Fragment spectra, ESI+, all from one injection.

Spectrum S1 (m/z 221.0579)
90.903 7
106.993 8
107.022 7
107.061 35 C6H7N2+ (C4H3ClN2 lost)
108.067 59
120.078 6
130.070 8
139.967 6
145.067 9
146.996 6
151.985 7
156.003 7
159.084 14
169.062 11
169.908 11
170.070 14 C10H8N3+ (H2ClN lost)
184.072 14
185.082 100 C10H9N4+ (HCl lost)
186.089 86
198.995 6
206.961 7
221.058 30 precursor
Annotation: C10H10ClN4+; most likely C10H9ClN4 as [M+H]+. No structure assigned. RT = 0.5 min

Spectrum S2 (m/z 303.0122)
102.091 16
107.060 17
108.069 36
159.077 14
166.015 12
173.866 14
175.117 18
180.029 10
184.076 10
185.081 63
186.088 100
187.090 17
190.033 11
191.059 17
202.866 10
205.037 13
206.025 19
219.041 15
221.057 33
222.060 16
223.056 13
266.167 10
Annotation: Mass differences fit SO3 to 223.056, H3PO4 to 205.037. Candidate ion formulas, none certain: C10H12ClN4OS2+ (62% of fragment height). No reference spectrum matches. RT = 0.8 min

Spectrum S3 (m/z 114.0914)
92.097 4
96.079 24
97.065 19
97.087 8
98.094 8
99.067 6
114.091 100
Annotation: Tentative composition C6H12NO+. A better scan would help confirm this. RT = 0.9 min

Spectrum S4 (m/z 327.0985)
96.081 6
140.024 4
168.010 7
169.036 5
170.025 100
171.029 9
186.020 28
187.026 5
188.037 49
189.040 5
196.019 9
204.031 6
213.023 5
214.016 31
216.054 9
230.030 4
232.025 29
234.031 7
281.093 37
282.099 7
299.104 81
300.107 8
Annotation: Mass differences fit CO to 299.104, CH2O2 to 281.093. Small ions: 96.081 C6H10N+. Candidate ion formulas, none certain: C14H19N2O5S+ (90% of fragment height). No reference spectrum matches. RT = 0.9 min

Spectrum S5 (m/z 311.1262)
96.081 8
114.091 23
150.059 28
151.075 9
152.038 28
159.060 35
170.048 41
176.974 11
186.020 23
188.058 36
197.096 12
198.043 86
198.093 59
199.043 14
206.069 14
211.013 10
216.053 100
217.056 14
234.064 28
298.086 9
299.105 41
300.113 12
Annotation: Small ions: 96.081 C6H10N+. No formula scored well. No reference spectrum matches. RT = 0.9 min

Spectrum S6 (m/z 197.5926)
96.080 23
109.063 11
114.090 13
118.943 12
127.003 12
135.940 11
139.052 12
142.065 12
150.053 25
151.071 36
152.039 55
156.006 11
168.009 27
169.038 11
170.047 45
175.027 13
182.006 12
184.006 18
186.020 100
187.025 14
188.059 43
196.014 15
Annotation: No formula scored well. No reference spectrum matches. RT = 0.9 min

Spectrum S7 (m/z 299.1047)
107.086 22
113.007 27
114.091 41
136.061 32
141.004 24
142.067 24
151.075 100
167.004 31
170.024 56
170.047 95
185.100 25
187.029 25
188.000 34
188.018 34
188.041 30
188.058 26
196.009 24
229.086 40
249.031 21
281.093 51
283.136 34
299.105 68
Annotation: Mass differences fit H2O to 281.093. Small ions: 107.086 C8H11+. Candidate ion formulas, none certain: C13H19N2O4S+ (81% of fragment height). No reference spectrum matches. RT = 1.0 min

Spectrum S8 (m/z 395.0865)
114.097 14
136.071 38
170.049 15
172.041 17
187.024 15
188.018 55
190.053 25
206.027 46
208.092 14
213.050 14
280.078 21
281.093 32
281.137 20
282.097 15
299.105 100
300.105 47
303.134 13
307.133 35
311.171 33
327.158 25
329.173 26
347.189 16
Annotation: No formula scored well. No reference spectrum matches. RT = 1.1 min

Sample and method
Sample origin: Homo sapiens
Instrument: maXis
Sample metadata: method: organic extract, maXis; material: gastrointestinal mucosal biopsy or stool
Dataset: Human dataset
